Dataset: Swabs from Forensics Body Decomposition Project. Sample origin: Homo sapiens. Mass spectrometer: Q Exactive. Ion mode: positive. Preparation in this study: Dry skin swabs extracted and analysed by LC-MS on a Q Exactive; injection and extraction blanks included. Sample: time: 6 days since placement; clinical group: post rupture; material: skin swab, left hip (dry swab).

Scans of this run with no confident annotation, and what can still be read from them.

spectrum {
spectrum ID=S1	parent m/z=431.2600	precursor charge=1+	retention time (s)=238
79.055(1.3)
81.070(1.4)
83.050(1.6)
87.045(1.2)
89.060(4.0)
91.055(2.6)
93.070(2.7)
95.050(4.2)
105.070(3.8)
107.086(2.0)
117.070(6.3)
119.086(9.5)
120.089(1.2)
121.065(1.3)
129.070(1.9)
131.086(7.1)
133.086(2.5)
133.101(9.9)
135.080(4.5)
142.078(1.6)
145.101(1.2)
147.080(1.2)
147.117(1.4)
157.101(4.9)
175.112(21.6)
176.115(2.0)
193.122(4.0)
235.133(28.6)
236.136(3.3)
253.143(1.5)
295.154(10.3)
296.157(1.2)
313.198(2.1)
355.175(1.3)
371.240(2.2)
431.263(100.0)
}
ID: Low-mass fragments fit 131.086 C10H11+, 129.070 C10H9+, 119.086 C9H11+, 117.070 C9H9+, 107.086 C8H11+, 105.070 C8H9+, 93.070 C7H9+, 91.055 C7H7+, 89.060 C4H9O2+. No confident formula. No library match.

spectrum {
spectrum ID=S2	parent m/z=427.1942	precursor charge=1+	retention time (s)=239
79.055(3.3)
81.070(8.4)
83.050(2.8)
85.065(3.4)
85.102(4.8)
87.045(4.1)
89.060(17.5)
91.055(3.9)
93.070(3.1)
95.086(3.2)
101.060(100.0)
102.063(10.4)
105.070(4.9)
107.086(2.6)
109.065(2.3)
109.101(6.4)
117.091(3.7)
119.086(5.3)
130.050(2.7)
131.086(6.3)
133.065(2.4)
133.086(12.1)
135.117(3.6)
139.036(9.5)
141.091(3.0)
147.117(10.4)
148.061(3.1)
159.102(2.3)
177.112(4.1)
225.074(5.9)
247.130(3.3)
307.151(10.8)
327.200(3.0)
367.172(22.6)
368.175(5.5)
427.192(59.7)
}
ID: Precursor loses C2H4O2 to 367.172. Low-mass fragments fit 147.117 C11H15+, 131.086 C10H11+, 119.086 C9H11+, 109.101 C8H13+, 89.060 C4H9O2+, 81.070 C6H9+. Often a marker: 89.060 (polyethylene glycol unit); isomers are possible. Candidate ion formulas, none certain: C16H31N2O11+ (score 0.08, explains 91%). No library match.

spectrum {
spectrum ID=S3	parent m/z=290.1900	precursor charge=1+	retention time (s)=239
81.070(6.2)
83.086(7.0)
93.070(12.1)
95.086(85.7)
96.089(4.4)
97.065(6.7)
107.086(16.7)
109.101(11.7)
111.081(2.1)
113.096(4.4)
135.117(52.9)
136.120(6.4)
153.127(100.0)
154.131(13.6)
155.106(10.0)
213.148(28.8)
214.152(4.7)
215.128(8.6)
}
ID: Low-mass fragments fit 135.117 C10H15+, 109.101 C8H13+, 107.086 C8H11+, 95.086 C7H11+, 93.070 C7H9+, 83.086 C6H11+, 81.070 C6H9+. Candidate ion formulas, none certain: C13H28N3O2S+ (score 0.18, explains 85%). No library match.

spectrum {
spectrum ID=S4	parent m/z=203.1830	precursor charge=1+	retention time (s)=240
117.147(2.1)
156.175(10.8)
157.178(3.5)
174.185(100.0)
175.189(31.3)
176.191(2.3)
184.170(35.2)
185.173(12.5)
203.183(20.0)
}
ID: C11H24NO2+; most likely C11H23NO2 as [M+H]+. No structure assigned. The selected precursor is its M+1 isotope peak.

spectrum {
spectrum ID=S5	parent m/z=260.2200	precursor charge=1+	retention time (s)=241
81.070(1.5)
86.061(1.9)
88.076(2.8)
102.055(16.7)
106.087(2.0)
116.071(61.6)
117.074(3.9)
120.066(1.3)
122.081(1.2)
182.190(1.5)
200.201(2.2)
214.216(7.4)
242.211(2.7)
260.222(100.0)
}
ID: [M+H]+ of C14H29NO3; probably CCCCCCCCCCNC(C(=O)O)C(C)O or a near isomer.
Possible structures for C14H29NO3 [M+H]+ (probability): 0.79 CCCCCCCCCCNC(C(=O)O)C(C)O; 0.21 something else
Peaks: 88.076: C4H10NO+; 102.055: C4H8NO2+; 116.071: C5H10NO2+; 214.216: C13H28NO+; 242.211: C14H28NO2+; 260.222: precursor

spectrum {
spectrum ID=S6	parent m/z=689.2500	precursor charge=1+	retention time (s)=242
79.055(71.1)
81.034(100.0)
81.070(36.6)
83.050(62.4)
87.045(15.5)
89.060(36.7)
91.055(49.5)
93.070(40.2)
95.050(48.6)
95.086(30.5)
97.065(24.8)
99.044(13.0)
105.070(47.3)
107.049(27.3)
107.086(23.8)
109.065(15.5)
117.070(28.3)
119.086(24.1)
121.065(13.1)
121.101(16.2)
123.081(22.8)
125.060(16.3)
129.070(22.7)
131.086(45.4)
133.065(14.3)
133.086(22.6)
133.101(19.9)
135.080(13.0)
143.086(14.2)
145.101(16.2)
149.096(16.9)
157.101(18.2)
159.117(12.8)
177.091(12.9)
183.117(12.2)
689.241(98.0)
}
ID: Candidate ion formulas, none certain: C27H45O20+ (score 0.51, explains 100%). If right, neutral C27H44O20, [M+H]+. Assuming C27H45O20+: main product ions: 183.117 C14H15+, 177.091 C11H13O2+, 159.117 C12H15+, 157.101 C12H13+, 149.096 C10H13O+, 145.101 C11H13+, 143.086 C11H11+, 135.080 C9H11O+, 133.065 C9H9O+, 131.086 C10H11+, 129.070 C10H9+, 125.060 C7H9O2+, 123.081 C8H11O+, 121.101 C9H13+, 121.065 C8H9O+, 119.086 C9H11+, 117.070 C9H9+, 109.065 C7H9O+, 107.086 C8H11+, 107.049 C7H7O+, 105.070 C8H9+, 99.044 C5H7O2+, 97.065 C6H9O+, 95.086 C7H11+, 95.050 C6H7O+, 93.070 C7H9+, 91.055 C7H7+, 89.060 C4H9O2+, 87.045 C4H7O2+, 83.050 C5H7O+, 81.070 C6H9+, 81.034 C5H5O+, 79.055 C6H7+. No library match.

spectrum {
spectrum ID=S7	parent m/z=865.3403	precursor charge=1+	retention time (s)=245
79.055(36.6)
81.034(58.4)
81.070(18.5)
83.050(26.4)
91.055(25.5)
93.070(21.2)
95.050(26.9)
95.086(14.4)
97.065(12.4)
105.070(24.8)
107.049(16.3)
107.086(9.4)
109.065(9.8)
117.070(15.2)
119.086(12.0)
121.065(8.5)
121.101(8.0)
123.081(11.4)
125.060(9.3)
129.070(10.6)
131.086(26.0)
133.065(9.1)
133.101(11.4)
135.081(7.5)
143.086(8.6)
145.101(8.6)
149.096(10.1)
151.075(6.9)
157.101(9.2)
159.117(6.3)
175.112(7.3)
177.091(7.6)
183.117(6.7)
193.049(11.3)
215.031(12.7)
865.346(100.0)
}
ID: Best ion formula, uncertain: C40H58NaO19+. Another ion of the same compound would help confirm this.
Peaks: 79.055: C6H7+; 81.034: C5H5O+; 81.070: C6H9+; 83.050: C5H7O+; 91.055: C7H7+; 93.070: C7H9+; 95.050: C6H7O+; 95.086: C7H11+; 97.065: C6H9O+; 105.070: C8H9+; 107.049: C7H7O+; 107.086: C8H11+; 109.065: C7H9O+; 117.070: C9H9+; 119.086: C9H11+; 121.065: C8H9O+; 121.101: C9H13+; 123.081: C8H11O+; 125.060: C7H9O2+; 129.070: C10H9+; 131.086: C10H11+; 133.065: C9H9O+; 135.081: C9H11O+; 143.086: C11H11+; 145.101: C11H13+; 149.096: C10H13O+; 151.075: C9H11O2+; 157.101: C12H13+; 159.117: C12H15+; 175.112: C12H15O+; 177.091: C11H13O2+; 183.117: C14H15+; 193.049: C10H9O4+; 215.031: C10H8NaO4+; 865.346: precursor

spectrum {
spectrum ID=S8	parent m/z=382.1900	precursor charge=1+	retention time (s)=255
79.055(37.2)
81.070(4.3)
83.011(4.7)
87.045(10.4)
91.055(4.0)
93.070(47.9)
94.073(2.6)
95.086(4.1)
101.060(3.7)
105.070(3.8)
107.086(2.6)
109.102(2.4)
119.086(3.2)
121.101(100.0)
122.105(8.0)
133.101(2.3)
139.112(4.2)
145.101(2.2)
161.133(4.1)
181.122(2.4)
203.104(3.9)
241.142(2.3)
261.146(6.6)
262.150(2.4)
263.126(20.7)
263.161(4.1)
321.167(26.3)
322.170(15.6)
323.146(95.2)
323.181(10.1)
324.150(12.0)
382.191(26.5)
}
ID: Precursor loses C2H4O2 to 322.170. Low-mass fragments fit 121.101 C9H13+, 93.070 C7H9+, 87.045 C4H7O2+, 79.055 C6H7+. No confident formula. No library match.

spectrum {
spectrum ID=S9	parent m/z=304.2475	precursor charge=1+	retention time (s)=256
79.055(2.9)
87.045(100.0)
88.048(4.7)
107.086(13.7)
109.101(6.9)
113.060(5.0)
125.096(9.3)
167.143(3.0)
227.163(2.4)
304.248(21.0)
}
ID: Best ion formula, uncertain: C16H34NO4+.
Peaks: 87.045: C4H7O2+; 107.086: C8H11+; 109.101: C8H13+; 113.060: C6H9O2+; 125.096: C8H13O+; 304.248: precursor

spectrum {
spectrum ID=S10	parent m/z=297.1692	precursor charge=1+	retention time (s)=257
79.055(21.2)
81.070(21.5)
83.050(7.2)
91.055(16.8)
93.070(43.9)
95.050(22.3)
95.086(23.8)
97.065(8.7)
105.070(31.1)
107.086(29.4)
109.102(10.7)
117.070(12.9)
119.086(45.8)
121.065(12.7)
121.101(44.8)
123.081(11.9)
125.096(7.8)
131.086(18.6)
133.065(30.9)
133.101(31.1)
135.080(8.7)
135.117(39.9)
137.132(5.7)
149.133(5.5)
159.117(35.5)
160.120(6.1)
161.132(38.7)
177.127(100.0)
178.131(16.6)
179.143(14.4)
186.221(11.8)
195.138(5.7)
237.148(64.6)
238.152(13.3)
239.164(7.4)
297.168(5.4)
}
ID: Precursor loses C2H4O2 to 237.148, C6H10O5 to 135.117. Candidate ion formulas, none certain: C16H25O5+ (score 0.72, explains 96%). Assuming C16H25O5+: fragment formulas: 239.164 C14H23O3+, 237.148 C14H21O3+, 195.138 C12H19O2+, 179.143 C12H19O+, 177.127 C12H17O+, 161.132 C12H17+, 159.117 C12H15+, 149.133 C11H17+, 137.132 C10H17+, 135.117 C10H15+, 135.080 C9H11O+, 133.065 C9H9O+, 131.086 C10H11+, 125.096 C8H13O+, 123.081 C8H11O+, 121.101 C9H13+, 121.065 C8H9O+, 119.086 C9H11+, 117.070 C9H9+, 109.102 C8H13+, 107.086 C8H11+, 105.070 C8H9+, 97.065 C6H9O+, 95.086 C7H11+, 95.050 C6H7O+, 93.070 C7H9+, 91.055 C7H7+, 83.050 C5H7O+, 81.070 C6H9+, 79.055 C6H7+. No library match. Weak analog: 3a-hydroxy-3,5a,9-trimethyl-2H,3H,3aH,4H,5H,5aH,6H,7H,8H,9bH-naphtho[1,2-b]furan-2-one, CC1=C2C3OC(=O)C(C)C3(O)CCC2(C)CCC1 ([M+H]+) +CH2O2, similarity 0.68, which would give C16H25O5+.

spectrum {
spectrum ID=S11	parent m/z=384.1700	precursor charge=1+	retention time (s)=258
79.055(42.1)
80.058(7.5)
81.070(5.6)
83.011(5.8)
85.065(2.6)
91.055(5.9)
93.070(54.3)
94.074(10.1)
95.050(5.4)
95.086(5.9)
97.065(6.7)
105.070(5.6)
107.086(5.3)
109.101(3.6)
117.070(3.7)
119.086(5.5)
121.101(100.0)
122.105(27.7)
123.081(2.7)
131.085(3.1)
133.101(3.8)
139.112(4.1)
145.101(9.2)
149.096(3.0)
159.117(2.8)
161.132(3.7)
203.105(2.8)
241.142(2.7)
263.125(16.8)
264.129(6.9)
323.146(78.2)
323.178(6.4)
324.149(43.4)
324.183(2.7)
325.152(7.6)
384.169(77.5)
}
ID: C17H28NaO8+; most likely C17H28O8 as [M+Na]+. No structure assigned. The selected precursor is its M+1 isotope peak.

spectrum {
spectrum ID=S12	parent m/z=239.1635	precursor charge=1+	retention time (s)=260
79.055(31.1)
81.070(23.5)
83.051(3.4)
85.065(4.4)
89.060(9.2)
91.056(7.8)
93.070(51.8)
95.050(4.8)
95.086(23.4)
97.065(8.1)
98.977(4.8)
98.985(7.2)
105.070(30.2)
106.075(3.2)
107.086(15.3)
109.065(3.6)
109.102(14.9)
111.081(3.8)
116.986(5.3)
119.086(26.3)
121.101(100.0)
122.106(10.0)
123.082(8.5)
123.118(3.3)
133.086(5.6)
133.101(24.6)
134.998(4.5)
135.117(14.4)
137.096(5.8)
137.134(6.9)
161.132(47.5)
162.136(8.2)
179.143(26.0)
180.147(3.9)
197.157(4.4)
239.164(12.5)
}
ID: C14H23O3+; most likely C14H22O3 as [M+H]+. No structure assigned.
Peaks: 79.055: C6H7+; 81.070: C6H9+; 85.065: C5H9O+; 91.056: C7H7+; 93.070: C7H9+; 95.050: C6H7O+; 95.086: C7H11+; 97.065: C6H9O+; 105.070: C8H9+; 107.086: C8H11+; 109.102: C8H13+; 119.086: C9H11+; 121.101: C9H13+; 135.117: C10H15+; 137.096: C9H13O+; 161.132: C12H17+; 179.143: C12H19O+; 239.164: precursor

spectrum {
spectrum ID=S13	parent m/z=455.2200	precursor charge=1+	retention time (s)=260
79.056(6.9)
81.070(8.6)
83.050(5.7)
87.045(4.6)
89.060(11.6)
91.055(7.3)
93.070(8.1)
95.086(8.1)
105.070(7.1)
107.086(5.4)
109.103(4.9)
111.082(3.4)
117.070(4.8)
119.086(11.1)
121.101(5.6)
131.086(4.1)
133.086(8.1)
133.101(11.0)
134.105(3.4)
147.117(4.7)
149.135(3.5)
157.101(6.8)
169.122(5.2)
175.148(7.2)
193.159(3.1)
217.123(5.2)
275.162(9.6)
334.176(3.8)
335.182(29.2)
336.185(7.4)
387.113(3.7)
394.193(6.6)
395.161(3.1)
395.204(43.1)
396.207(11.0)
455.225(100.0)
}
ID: Low-mass fragments fit 157.101 C12H13+, 131.086 C10H11+, 121.101 C9H13+, 119.086 C9H11+, 117.070 C9H9+, 107.086 C8H11+, 105.070 C8H9+, 95.086 C7H11+, 93.070 C7H9+, 91.055 C7H7+, 89.060 C4H9O2+, 87.045 C4H7O2+, 81.070 C6H9+, 79.056 C6H7+. Often a marker: 91.055 (benzyl or tropylium), 89.060 (polyethylene glycol unit); isomers are possible. No confident formula. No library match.

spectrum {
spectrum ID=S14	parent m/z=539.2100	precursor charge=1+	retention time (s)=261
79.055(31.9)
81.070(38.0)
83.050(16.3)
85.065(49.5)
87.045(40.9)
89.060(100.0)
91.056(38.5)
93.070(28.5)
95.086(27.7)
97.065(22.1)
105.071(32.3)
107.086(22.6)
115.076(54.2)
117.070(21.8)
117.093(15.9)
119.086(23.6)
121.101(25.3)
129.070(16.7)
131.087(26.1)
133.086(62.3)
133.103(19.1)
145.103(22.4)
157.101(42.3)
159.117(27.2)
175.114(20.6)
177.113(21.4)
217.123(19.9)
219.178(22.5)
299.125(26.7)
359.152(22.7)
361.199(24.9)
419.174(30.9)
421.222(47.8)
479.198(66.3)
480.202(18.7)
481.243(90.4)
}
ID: Low-mass fragments fit 159.117 C12H15+, 129.070 C10H9+, 121.101 C9H13+, 119.086 C9H11+, 117.070 C9H9+, 107.086 C8H11+, 105.071 C8H9+, 95.086 C7H11+, 93.070 C7H9+, 91.056 C7H7+, 89.060 C4H9O2+, 87.045 C4H7O2+, 81.070 C6H9+, 79.055 C6H7+. Often a marker: 91.056 (benzyl or tropylium), 89.060 (polyethylene glycol unit); isomers are possible. No confident formula. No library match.

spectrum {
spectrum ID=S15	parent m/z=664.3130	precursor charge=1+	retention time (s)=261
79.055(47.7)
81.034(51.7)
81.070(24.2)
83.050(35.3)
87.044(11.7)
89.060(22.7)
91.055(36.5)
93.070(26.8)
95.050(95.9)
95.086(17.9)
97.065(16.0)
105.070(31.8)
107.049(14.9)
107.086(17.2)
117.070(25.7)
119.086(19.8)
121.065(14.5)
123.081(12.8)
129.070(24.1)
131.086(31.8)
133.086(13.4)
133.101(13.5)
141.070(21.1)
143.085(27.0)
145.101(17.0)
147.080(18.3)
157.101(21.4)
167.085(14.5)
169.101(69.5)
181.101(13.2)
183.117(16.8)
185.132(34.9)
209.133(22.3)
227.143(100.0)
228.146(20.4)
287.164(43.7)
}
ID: C30H50NO15+; most likely C30H46O15 as [M+NH4]+. No structure assigned. A better scan would help confirm this.
Peaks: 79.055: C6H7+; 81.034: C5H5O+; 81.070: C6H9+; 83.050: C5H7O+; 87.044: C4H7O2+; 89.060: C4H9O2+; 91.055: C7H7+; 93.070: C7H9+; 95.050: C6H7O+; 95.086: C7H11+; 97.065: C6H9O+; 105.070: C8H9+; 107.049: C7H7O+; 107.086: C8H11+; 117.070: C9H9+; 119.086: C9H11+; 121.065: C8H9O+; 123.081: C8H11O+; 129.070: C10H9+; 131.086: C10H11+; 141.070: C11H9+; 143.085: C11H11+; 145.101: C11H13+; 147.080: C10H11O+; 157.101: C12H13+; 167.085: C13H11+; 169.101: C13H13+; 181.101: C14H13+; 183.117: C14H15+; 185.132: C14H17+; 209.133: C16H17+; 227.143: C16H19O+; 287.164: C18H23O3+

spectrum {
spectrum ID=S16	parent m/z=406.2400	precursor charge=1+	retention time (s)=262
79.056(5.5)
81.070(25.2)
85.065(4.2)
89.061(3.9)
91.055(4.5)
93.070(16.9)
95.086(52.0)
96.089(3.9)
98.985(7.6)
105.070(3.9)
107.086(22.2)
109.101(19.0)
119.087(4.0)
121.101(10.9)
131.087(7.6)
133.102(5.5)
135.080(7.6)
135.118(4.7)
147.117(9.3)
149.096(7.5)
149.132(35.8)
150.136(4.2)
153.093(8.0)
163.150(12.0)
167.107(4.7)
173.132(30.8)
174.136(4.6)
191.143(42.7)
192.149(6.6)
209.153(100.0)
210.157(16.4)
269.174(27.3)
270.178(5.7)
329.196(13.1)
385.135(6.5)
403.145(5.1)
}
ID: Low-mass fragments fit 149.132 C11H17+, 147.117 C11H15+, 121.101 C9H13+, 109.101 C8H13+, 107.086 C8H11+, 95.086 C7H11+, 93.070 C7H9+, 81.070 C6H9+, 79.056 C6H7+. No confident formula. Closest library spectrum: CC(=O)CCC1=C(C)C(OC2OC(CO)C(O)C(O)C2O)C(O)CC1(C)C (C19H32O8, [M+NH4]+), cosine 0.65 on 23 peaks; too weak to name it.
